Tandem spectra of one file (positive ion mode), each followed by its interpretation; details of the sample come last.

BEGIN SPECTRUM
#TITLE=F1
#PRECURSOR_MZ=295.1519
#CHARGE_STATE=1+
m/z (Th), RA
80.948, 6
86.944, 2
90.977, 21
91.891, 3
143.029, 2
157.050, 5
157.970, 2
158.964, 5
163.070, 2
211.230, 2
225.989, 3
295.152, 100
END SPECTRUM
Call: Tentative composition C14H24NaO5+. Another ion of the same compound would help confirm this. RT = 3.7 min

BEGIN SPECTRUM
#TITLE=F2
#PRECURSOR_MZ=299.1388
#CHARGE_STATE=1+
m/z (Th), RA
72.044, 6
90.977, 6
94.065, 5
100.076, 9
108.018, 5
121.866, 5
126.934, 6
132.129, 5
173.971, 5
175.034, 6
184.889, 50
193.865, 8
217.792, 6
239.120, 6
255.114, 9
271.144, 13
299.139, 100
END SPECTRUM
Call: Losses from the precursor: CO to 271.144. By mass alone: 100.076 C5H10NO+, 94.065 C6H8N+, 72.044 C3H6NO+. RT = 7.4 min

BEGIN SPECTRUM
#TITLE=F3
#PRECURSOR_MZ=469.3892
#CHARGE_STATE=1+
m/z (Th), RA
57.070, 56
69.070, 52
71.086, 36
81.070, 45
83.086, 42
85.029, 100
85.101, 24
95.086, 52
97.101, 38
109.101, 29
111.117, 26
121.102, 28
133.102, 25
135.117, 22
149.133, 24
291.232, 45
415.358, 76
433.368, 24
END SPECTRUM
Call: Losses from the precursor: 2 H2O to 433.368, 3 H2O to 415.358. Ranked ion formulas (unconfirmed): C28H53O5+ (91% of fragment height). Top candidate: [M+H]+ of C28H52O5. Under C28H53O5+: fragments: 433.368 C28H49O3+, 415.358 C28H47O2+, 149.133 C11H17+, 135.117 C10H15+, 133.102 C10H13+, 121.102 C9H13+, 111.117 C8H15+, 109.101 C8H13+, 97.101 C7H13+, 95.086 C7H11+, 85.101 C6H13+, 85.029 C4H5O2+, 83.086 C6H11+, 81.070 C6H9+, 71.086 C5H11+, 69.070 C5H9+, 57.070 C4H9+. RT = 6.9 min

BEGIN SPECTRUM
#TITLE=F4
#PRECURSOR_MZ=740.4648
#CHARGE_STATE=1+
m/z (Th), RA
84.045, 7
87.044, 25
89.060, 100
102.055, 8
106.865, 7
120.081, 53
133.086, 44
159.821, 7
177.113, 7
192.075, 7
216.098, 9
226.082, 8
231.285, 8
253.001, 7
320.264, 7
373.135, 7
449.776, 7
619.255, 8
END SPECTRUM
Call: Tentative composition C32H70NO17+. RT = 2.9 min.
Peak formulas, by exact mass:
87.044 = C4H7O2+
89.060 = C4H9O2+
133.086 = C6H13O3+
177.113 = C8H17O4+
373.135 = C13H25O12+

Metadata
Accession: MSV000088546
